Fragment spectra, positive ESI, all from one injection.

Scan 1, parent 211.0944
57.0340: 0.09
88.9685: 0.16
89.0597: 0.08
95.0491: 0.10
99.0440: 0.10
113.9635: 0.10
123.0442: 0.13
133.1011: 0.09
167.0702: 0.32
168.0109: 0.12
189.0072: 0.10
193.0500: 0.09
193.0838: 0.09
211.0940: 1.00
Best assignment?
Tentative composition C9H16NaO4+. This spectrum alone may not be enough to confirm it. Retention 33 s.

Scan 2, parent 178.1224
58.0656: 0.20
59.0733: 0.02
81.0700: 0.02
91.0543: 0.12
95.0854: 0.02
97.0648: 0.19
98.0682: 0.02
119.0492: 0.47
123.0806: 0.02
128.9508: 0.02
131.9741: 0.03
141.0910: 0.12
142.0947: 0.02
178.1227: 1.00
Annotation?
Tentatively trimethyl(phenacyl)azanium, C[N+](C)(C)CC(=O)c1ccccc1 (C11H16NO, [M]+). Confidence 0.69. Retention 36 s.
Fragment ions: 178.1227: precursor; 119.0492: C8H7O+ (C3H9N lost); 97.0648: C6H9O+ (C5H7N lost); 91.0543: C7H7+ (C4H9NO lost); 58.0656: C3H8N+
Structure candidates for C11H16NO [M]+, most likely first: 0.69 trimethyl(phenacyl)azanium, C[N+](C)(C)CC(=O)c1ccccc1; 0.31 not listed

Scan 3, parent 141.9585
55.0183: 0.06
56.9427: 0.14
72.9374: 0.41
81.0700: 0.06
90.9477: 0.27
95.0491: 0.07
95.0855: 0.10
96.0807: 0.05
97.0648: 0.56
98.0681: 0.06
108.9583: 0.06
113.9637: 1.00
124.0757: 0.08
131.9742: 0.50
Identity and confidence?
Probably not a sample metabolite as such: iron adduct ion, FeC3H4NO2+. Confidence 0.97. Retention 34 s.

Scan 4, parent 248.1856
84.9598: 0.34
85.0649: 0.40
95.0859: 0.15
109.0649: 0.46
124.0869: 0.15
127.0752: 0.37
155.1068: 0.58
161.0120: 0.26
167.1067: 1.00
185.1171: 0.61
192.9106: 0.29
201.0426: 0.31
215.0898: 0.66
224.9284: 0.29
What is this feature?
Likely formula C12H22O4 ([M+NH4]+, ion C12H26NO4+). Confidence 0.86. Retention 39 s.
Fragment ions: 185.1171: C10H17O3+ (C2H9NO lost); 167.1067: C10H15O2+ (C2H11NO2 lost); 155.1068: C9H15O2+ (C3H11NO2 lost); 127.0752: C7H11O2+; 109.0649: C7H9O+; 95.0859: C7H11+; 85.0649: C5H9O+

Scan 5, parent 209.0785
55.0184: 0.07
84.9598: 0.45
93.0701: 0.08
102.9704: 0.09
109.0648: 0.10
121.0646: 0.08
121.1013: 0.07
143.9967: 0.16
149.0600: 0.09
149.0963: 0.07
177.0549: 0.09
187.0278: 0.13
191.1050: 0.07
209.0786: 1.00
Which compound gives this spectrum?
The ion is C9H14NaO4+. This ion alone may not settle the call. Retention 40 s.

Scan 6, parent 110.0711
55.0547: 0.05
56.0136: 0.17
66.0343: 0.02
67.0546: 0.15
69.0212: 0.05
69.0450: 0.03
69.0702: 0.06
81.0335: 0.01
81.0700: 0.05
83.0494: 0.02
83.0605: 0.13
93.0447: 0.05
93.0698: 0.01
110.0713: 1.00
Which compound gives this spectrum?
Likely formula C5H7N3 ([M+H]+, ion C5H8N3+). Retention 23 s.

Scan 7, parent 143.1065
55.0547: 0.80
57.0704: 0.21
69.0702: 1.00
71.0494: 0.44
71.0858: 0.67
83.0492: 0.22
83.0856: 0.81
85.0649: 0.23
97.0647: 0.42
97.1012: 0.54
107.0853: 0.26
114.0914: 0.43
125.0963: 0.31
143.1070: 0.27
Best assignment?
Likely formula C8H14O2 ([M+H]+, ion C8H15O2+). Confidence 0.81. Retention 26 s.
Fragment ions: 143.1070: precursor; 107.0853: C8H11+ (2 H2O lost); 97.1012: C7H13+ (CH2O2 lost); 97.0647: C6H9O+ (C2H6O lost); 85.0649: C5H9O+ (C3H6O lost); 83.0856: C6H11+ (C2H4O2 lost); 83.0492: C5H7O+ (C3H8O lost); 71.0858: C5H11+ (C3H4O2 lost); 71.0494: C4H7O+ (C4H8O lost); 69.0702: C5H9+ (C3H6O2 lost); 57.0704: C4H9+ (C4H6O2 lost); 55.0547: C4H7+ (C4H8O2 lost)
Structure candidates for C8H14O2 [M+H]+, most likely first: 0.10 CCCC1CCCC(=O)O1; 0.90 not listed

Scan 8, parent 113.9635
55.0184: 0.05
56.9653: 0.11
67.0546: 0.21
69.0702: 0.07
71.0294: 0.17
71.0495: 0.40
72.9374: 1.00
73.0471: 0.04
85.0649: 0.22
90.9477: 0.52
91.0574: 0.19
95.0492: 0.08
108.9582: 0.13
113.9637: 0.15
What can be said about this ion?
No confident formula. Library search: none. Retention 38 s.

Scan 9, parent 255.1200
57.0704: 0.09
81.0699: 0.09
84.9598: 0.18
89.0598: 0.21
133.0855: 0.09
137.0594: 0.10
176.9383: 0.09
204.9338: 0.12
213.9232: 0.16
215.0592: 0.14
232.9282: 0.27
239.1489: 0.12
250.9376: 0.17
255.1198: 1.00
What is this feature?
The ion is C11H20NaO5+. A better scan would help confirm this. Retention 39 s.

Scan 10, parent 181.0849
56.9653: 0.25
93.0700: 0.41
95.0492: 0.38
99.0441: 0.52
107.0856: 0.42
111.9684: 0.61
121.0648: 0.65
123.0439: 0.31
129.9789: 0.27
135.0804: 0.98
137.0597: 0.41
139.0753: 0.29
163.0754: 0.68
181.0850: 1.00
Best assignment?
Likely formula C10H12O3 ([M+H]+, ion C10H13O3+). Confidence 0.71. Retention 39 s.
Fragment ions: 181.0850: precursor; 163.0754: C10H11O2+ (H2O lost); 139.0753: C8H11O2+ (C2H2O lost); 137.0597: C8H9O2+ (C2H4O lost); 135.0804: C9H11O+ (CH2O2 lost); 123.0439: C7H7O2+ (C3H6O lost); 121.0648: C8H9O+ (C2H4O2 lost); 107.0856: C8H11+ (C2H2O3 lost); 99.0441: C5H7O2+ (C5H6O lost); 95.0492: C6H7O+ (C4H6O2 lost); 93.0700: C7H9+ (C3H4O3 lost)

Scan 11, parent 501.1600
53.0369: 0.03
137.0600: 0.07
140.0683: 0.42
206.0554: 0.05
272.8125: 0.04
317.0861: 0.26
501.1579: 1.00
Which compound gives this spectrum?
Tentative composition C20H30NaO13+. A better scan would help confirm this. Retention 38 s.

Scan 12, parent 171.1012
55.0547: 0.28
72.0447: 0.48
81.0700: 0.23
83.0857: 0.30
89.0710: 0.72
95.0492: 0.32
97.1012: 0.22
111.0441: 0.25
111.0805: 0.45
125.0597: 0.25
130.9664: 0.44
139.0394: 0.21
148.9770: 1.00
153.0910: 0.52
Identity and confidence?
Likely formula C9H14O3 ([M+H]+, ion C9H15O3+). Confidence 0.98. Retention 35 s.
Fragment ions: 153.0910: C9H13O2+ (H2O lost); 125.0597: C7H9O2+ (C2H6O lost); 111.0805: C7H11O+ (C2H4O2 lost); 111.0441: C6H7O2+ (C3H8O lost); 97.1012: C7H13+ (C2H2O3 lost); 95.0492: C6H7O+ (C3H8O2 lost); 83.0857: C6H11+ (C3H4O3 lost); 81.0700: C6H9+ (C3H6O3 lost); 55.0547: C4H7+

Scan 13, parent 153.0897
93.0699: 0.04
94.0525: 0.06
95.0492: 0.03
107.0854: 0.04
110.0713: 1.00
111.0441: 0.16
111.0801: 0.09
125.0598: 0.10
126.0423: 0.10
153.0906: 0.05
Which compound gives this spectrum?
Likely formula C9H12O2 ([M+H]+, ion C9H13O2+). Retention 26 s.

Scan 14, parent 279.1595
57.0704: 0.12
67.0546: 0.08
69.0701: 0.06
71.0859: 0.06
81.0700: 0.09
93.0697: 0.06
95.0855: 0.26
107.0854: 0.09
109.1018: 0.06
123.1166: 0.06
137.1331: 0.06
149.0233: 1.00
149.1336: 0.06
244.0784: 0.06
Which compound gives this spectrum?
Likely formula C16H22O4 ([M+H]+, ion C16H23O4+). Class: Benzene and substituted derivatives. Confidence 0.94. Retention 28 s.
Fragment ions: 149.0233: C8H5O3+; 137.1331: C10H17+; 123.1166: C9H15+; 109.1018: C8H13+; 107.0854: C8H11+; 95.0855: C7H11+; 93.0697: C7H9+; 81.0700: C6H9+; 71.0859: C5H11+; 69.0701: C5H9+; 67.0546: C5H7+; 57.0704: C4H9+
Structure candidates for C16H22O4 [M+H]+, most likely first: 0.30 Dibutyl phthalate, CCCCOC(=O)c1ccccc1C(=O)OCCCC; 0.08 Diisobutyl phthalate, CC(C)COC(=O)c1ccccc1C(=O)OCC(C)C; 0.62 not listed

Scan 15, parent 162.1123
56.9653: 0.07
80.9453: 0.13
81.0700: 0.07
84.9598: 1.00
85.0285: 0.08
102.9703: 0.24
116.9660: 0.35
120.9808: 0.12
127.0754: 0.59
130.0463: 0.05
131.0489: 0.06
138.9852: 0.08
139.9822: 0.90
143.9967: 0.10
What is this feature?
Likely formula C7H12O3 ([M+NH4]+, ion C7H16NO3+). Much of the strong signal is not assigned to this ion. Retention 40 s.

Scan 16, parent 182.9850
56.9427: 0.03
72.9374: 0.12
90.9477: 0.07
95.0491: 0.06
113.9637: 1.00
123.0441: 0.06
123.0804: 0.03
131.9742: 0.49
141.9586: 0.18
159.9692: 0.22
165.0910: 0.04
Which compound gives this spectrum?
Likely inorganic or metal-containing ion. Confidence 0.80. Retention 34 s.

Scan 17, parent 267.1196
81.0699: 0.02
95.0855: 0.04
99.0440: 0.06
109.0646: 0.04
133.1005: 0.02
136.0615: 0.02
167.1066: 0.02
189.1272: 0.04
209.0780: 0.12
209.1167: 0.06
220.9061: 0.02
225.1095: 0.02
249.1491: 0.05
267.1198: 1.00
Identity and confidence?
Tentative composition C12H20NaO5+. Confidence 0.59. Retention 39 s.
Fragment ions: 267.1198: precursor; 225.1095: C10H18NaO4+ (C2H2O lost); 209.1167: C12H17O3+ (H3NaO2 lost); 209.0780: C9H14NaO4+ (C3H6O lost); 167.1066: C10H15O2+; 109.0646: C7H9O+; 99.0440: C5H7O2+; 95.0855: C7H11+; 81.0699: C6H9+

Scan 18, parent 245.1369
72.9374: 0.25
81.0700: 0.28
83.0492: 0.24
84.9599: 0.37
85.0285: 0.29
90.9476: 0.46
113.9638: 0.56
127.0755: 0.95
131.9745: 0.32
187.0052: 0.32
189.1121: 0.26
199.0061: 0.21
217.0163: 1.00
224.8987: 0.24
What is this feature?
Fragments with one fitting formula: 127.0755 C7H11O2+, 85.0285 C4H5O2+, 83.0492 C5H7O+, 81.0700 C6H9+. No confident formula. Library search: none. Retention 32 s.

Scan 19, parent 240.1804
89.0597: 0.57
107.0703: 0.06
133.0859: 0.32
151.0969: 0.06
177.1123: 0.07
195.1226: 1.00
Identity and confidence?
[M+NH4]+ of C10H22O5, probably 3,6,9,12-Tetraoxatetradecan-1-ol, CCOCCOCCOCCOCCO. Class: Organooxygen compounds. Confidence 0.73. Retention 34 s.
Fragment ions: 195.1226: C8H19O5+ (C2H7N lost); 177.1123: C8H17O4+ (C2H9NO lost); 151.0969: C6H15O4+ (*OCCOCCOCCO); 107.0703: C4H11O3+ (*OCCOCCO); 89.0597: C4H9O2+
Structure candidates for C10H22O5 [M+NH4]+, most likely first: 0.73 3,6,9,12-Tetraoxatetradecan-1-ol, CCOCCOCCOCCOCCO; 0.27 not listed

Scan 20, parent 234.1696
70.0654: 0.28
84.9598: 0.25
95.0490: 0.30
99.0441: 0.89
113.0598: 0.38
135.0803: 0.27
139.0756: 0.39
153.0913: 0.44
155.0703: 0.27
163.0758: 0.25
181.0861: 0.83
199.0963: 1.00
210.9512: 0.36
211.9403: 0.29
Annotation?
Tentative composition C11H24NO4+. A better scan would help confirm this. Retention 36 s.

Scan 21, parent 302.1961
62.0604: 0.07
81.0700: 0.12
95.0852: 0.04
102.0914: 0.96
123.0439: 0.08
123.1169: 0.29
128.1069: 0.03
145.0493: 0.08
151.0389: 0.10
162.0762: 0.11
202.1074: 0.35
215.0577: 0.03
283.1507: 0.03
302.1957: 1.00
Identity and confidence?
[M+H]+ of C15H27NO5; a weak lead is CC1(C)CC(OC(=O)CCC(=O)O)CC(C)(C)N1CCO or something close to it. Confidence 0.50. Retention 38 s.
Fragment ions: 302.1957: precursor; 202.1074: C9H16NO4+; 162.0762: C6H12NO4+; 151.0389: C8H7O3+; 145.0493: C6H9O4+; 123.1169: C9H15+; 123.0439: C7H7O2+; 102.0914: C5H12NO+; 95.0852: C7H11+; 81.0700: C6H9+; 62.0604: C2H8NO+
Structure candidates for C15H27NO5 [M+H]+, most likely first: 0.30 CC1(C)CC(O)CC(C)(C)N1CCOC(=O)CCC(=O)O; 0.30 CC1(C)CC(OC(=O)CCC(=O)O)CC(C)(C)N1CCO; 0.40 not listed

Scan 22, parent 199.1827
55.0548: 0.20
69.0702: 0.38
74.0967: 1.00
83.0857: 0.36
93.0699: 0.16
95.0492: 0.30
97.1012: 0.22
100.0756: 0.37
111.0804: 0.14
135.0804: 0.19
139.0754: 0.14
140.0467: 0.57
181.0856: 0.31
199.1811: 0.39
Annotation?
Fragments with one fitting formula: 83.0857 C6H11+, 74.0967 C4H12N+, 69.0702 C5H9+, 55.0548 C4H7+. No confident formula. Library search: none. Retention 27 s.

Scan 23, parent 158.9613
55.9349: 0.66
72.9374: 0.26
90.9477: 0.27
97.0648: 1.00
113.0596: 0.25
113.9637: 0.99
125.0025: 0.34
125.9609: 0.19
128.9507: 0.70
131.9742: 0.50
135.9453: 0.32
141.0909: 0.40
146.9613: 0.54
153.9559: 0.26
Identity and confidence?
Likely inorganic or metal-containing ion. Confidence 0.80. Retention 35 s.

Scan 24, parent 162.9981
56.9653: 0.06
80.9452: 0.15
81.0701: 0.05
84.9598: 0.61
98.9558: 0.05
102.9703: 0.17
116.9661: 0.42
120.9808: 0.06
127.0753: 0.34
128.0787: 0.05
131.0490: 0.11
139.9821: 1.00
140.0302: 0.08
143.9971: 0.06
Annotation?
Likely inorganic or metal-containing ion. A better scan would help confirm this. Confidence 0.78. Retention 38 s.

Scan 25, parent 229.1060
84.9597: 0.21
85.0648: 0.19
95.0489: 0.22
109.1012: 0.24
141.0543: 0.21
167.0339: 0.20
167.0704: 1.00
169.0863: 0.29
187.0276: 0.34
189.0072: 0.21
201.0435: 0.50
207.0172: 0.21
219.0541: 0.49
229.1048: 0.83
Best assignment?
Fragments with one fitting formula: 109.1012 C8H13+. No confident formula. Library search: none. Retention 38 s.

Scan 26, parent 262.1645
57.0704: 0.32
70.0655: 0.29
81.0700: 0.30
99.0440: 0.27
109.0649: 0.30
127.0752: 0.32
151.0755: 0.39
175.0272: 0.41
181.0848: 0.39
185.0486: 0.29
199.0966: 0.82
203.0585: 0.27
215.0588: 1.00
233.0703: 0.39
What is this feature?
Tentative composition C12H24NO5+. Retention 35 s.

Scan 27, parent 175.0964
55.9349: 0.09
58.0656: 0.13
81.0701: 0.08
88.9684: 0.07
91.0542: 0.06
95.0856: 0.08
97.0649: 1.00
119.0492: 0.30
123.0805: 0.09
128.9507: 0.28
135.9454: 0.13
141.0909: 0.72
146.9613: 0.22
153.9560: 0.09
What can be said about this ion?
Likely formula C8H14O4 ([M+H]+, ion C8H15O4+). Retention 37 s.

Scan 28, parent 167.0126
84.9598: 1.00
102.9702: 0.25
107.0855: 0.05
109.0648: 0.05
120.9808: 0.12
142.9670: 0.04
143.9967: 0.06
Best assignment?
Likely inorganic or metal-containing ion. Confidence 0.80. Retention 38 s.

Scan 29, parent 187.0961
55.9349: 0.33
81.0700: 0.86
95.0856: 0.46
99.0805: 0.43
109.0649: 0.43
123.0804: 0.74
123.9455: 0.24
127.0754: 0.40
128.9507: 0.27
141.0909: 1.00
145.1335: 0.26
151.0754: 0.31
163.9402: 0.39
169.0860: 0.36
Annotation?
Neutral losses: H2O to 169.0860, 2 H2O to 151.0754, CH2O2 to 141.0909, C2H4O2 to 127.0754. Fragments with one fitting formula: 127.0754 C7H11O2+, 109.0649 C7H9O+, 95.0856 C7H11+, 81.0700 C6H9+. No confident formula. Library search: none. Retention 36 s.

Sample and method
Organism or sample type: Homo sapiens
Acquired on: Q Exactive
Run details: clinical group: healthy; material: anal region; method: C18 positive ESI, Q Exactive; extract: ethanol-water (9:1)
Dataset: Amerindians UrbanizationGradient
